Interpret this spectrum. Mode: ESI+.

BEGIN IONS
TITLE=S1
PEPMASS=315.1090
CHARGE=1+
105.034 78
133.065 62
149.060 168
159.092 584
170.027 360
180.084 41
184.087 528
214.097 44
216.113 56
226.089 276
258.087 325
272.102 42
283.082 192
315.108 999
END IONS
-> C15H15N4O4+; most likely C15H14N4O4 as [M+H]+. No structure assigned. This scan alone may not settle the call. tR 2.4 min.
Fragment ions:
  m/z 315.108 precursor
  m/z 283.082 C14H11N4O3+ (CH4O lost)
  m/z 258.087 C13H12N3O3+ (C2H3NO lost)
  m/z 216.113 C12H14N3O+ (C3HNO3 lost)
  m/z 184.087 C11H10N3+
  m/z 159.092 C10H11N2+
  m/z 149.060 C9H9O2+
  m/z 133.065 C9H9O+
  m/z 105.034 C7H5O+

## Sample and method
Organism or sample type: Golden Syrian hamster
Mass spectrometer: Q Exactive Plus
Study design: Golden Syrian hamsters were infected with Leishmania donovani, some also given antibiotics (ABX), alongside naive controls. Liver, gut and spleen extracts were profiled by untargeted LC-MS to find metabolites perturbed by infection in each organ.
Run details: method: C8 column, positive mode, Q Exactive Plus; health: infected with Leishmania donovani; treatment: no antibiotics; material: liver
Dataset: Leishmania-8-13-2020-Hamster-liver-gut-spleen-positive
